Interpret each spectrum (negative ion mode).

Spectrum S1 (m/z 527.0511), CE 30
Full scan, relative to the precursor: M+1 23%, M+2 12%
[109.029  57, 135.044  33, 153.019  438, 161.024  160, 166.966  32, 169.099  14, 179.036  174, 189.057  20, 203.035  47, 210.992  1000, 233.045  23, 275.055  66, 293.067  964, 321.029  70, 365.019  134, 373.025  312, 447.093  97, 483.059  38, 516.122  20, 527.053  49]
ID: Formula candidates: C21H19O14S-, score 0.83. If right, neutral C21H20O14S, [M-H]-. Assuming C21H19O14S-: fragment formulas: 447.093 C21H19O11-, 373.025 C14H13O10S-, 365.019 C12H13O11S-, 321.029 C11H13O9S-, 293.067 C14H13O7-, 275.055 C14H11O6-, 210.992 C5H7O7S-, 203.035 C11H7O4-, 179.036 C9H7O4-, 161.024 C9H5O3-, 153.019 C7H5O4-, 109.029 C6H5O2-. Retention time: 238 s.

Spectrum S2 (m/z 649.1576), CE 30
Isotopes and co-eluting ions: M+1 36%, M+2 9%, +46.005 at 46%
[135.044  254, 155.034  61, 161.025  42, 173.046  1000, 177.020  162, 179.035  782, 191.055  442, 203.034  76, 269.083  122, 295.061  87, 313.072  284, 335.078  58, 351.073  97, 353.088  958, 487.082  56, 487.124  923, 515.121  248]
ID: Tentatively O=C(C=Cc1ccc(O)c(O)c1)OC1CC(O)(C(=O)O)CC(OC(=O)C=Cc2ccc(O)c(O)c2)C1OC(=O)Cc1ccc(O)cc1 or a related isomer (C33H30O14, [M-H]-). Retention time: 241 s.
Assigned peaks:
135.044: C8H7O2-
155.034: C7H7O4-
161.025: C9H5O3-
173.046: C7H9O5-
177.020: C9H5O4-
179.035: C9H7O4-
191.055: C7H11O6-
203.034: C11H7O4-
295.061: C17H11O5-
313.072: C17H13O6-
335.078: C16H15O8-
351.073: C16H15O9-
353.088: C16H17O9-
487.124: C24H23O11-
515.121: C25H23O12-

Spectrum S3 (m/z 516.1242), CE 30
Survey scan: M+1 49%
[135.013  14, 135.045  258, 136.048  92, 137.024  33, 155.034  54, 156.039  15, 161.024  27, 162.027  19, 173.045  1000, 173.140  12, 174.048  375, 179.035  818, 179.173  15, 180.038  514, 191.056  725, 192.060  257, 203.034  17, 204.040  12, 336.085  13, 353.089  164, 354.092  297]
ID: [M-H]- of C25H24O12, probably 3,4-di-O-caffeoylquinic acid, O=C(C=Cc1ccc(O)c(O)c1)OC1CC(O)(C(=O)O)CC(O)C1OC(=O)C=Cc1ccc(O)c(O)c1. Likely class: Organooxygen compounds. The selected precursor is its M+1 isotope peak. Retention time: 243 s.

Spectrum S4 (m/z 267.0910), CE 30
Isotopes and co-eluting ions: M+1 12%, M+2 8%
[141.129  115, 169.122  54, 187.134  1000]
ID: Ion C10H19O6S-, likely [M-H]- of C10H20O6S; structure open. Retention time: 243 s.
Assigned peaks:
169.122: C10H17O2- loss of H2O4S
187.134: C10H19O3- loss of SO3

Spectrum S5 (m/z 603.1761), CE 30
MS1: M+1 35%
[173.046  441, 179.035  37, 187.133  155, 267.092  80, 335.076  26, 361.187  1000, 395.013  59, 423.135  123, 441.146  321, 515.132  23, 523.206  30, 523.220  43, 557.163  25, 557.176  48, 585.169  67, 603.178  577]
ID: Ion C26H35O14S-, likely [M-H]- of C26H36O14S; structure open. Retention time: 246 s.
Assigned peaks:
173.046: C7H9O5-
187.133: C10H19O3-
361.187: C17H29O8-
423.135: C17H27O10S-
523.220: C26H35O11- loss of SO3
603.178: C26H35O14S- precursor

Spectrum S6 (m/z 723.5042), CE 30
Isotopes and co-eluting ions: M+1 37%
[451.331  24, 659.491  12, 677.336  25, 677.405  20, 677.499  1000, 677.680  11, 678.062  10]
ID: Losses from the precursor: CH2O2 to 677.499. Formula candidates: C41H71O10-, score 0.62. Retention time: 249 s.

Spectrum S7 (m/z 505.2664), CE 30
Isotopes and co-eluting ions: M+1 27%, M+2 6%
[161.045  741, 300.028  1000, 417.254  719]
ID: Ion formula probably C24H41O11-. Some main peaks are unassigned, so the spectrum may be mixed. Retention time: 251 s.

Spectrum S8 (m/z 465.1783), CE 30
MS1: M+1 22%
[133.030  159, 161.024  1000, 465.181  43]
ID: Ion C23H29O10-, likely [M-H]- of C23H30O10; structure open. Retention time: 253 s.
Assigned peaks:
133.030: C8H5O2-
161.024: C9H5O3-
465.181: C23H29O10- precursor

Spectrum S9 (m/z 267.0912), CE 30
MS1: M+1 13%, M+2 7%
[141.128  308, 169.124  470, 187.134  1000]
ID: Ion C10H19O6S-, likely [M-H]- of C10H20O6S; structure open. Retention time: 253 s.
Assigned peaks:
141.128: C9H17O-
169.124: C10H17O2- loss of H2O4S
187.134: C10H19O3- loss of SO3

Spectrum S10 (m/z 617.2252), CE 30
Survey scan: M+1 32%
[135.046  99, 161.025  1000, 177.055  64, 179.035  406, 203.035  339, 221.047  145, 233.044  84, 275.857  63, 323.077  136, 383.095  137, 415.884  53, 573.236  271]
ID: Ion C31H37O13-, likely [M-H]- of C31H38O13; structure open. Retention time: 254 s.
Assigned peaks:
161.025: C9H5O3-
177.055: C10H9O3-
179.035: C9H7O4-
203.035: C11H7O4-
233.044: C12H9O5-
323.077: C15H15O8-
573.236: C30H37O11- loss of CO2

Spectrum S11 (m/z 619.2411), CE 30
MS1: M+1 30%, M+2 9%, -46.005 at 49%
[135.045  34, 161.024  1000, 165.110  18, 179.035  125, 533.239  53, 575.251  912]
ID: Ion formula probably C31H39O13-. Retention time: 255 s.
Assigned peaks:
161.024: C9H5O3-
179.035: C9H7O4-
533.239: C28H37O10- loss of C3H2O3
575.251: C30H39O11- loss of CO2

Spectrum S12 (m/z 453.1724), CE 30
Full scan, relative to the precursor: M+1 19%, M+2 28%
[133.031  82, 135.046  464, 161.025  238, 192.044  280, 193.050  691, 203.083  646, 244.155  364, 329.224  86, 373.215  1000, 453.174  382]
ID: Ion C21H29N2O7S-, likely [M-H]- of C21H30N2O7S; structure open. This scan alone may not settle the call. Retention time: 255 s.
Chance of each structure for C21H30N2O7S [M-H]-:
O=C(CCCCCCCCCOS(=O)(=O)O)NC(Cc1c[nH]c2ccccc12)C(=O)O (in silico) 9%
CC(CCCCCCCC(=O)NC(Cc1c[nH]c2ccccc12)C(=O)O)OS(=O)(=O)O (in silico) 3%
other 88%
Assigned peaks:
135.046: C8H7O2-
161.025: C9H5O3-
193.050: C10H9O4-
203.083: C11H11N2O2-
244.155: C12H22NO4-
329.224: C20H29N2O2-
373.215: C21H29N2O4- loss of SO3
453.174: C21H29N2O7S- precursor

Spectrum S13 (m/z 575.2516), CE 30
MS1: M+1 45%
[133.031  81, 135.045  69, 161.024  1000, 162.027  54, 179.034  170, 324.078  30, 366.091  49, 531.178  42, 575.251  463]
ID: Ion C30H39O11-, likely [M-H]- of C30H40O11; structure open. Retention time: 256 s.
Assigned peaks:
135.045: C8H7O2-
161.024: C9H5O3-
179.034: C9H7O4-
575.251: C30H39O11- precursor

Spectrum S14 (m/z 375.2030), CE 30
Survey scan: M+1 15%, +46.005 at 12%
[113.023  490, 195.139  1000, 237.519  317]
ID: Ion C18H31O8-, likely [M-H]- of C18H32O8; structure open. Retention time: 260 s.
Chance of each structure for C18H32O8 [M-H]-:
O=C(O)CCCCCCCC=CCCOC1OC(CO)C(O)C(O)C1O 16%
other 84%
Assigned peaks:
195.139: C12H19O2-

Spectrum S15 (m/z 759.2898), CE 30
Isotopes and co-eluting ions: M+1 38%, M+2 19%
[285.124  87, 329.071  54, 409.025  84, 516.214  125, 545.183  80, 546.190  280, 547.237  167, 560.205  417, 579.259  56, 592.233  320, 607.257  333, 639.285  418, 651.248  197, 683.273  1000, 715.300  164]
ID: Losses from the precursor: CO2 to 715.300. Formula candidates: C39H43N4O12-, score 0.11. Retention time: 260 s.

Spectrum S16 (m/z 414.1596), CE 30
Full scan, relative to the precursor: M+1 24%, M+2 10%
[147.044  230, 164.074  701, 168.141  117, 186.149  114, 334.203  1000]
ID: Ion C19H28NO7S-, likely [M-H]- of C19H29NO7S; structure open. Retention time: 261 s.
Chance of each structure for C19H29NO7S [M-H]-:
O=C(CCCCCCCCCOS(=O)(=O)O)NC(Cc1ccccc1)C(=O)O (in silico) 14%
other 86%
Assigned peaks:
147.044: C9H7O2-
186.149: C10H20NO2-
334.203: C19H28NO4- loss of SO3

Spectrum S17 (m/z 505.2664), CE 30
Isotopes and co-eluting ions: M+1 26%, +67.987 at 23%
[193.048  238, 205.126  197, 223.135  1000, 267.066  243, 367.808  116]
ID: Ion formula probably C24H41O11-. Retention time: 262 s.
Assigned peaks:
223.135: C13H19O3-
267.066: C16H11O4-

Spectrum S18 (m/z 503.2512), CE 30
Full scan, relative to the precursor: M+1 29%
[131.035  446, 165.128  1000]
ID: Ion formula probably C24H39O11-. This scan alone may not settle the call. Retention time: 262 s.
Chance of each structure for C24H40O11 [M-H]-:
CC1=CC(=O)CC(C)(C)C1CCC(C)OC1OC(COC2OCC(O)C(O)C2O)C(O)C(O)C1O 10%
other 90%
Assigned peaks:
131.035: C5H7O4-
165.128: C11H17O-

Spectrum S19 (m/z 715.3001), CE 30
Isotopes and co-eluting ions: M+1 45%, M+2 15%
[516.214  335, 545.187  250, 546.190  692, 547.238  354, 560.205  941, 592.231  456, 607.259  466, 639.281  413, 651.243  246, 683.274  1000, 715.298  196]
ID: Losses from the precursor: CH4O to 683.274. Formula candidates: C38H43N4O10-, score 0.11. Retention time: 262 s.

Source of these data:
Sample origin: Ipomoea batatas
Instrument: Shimadzu LCMS-9030
Preparation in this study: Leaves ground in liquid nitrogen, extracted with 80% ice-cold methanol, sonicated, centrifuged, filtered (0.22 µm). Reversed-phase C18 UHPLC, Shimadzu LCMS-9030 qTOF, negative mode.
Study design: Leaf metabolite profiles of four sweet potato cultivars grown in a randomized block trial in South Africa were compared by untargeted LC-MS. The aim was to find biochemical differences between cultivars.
Sample metadata: extract: 80% methanol; method: reversed-phase C18, negative mode, Shimadzu LCMS-9030 qTOF; strain: Atacama; material: leaves
Data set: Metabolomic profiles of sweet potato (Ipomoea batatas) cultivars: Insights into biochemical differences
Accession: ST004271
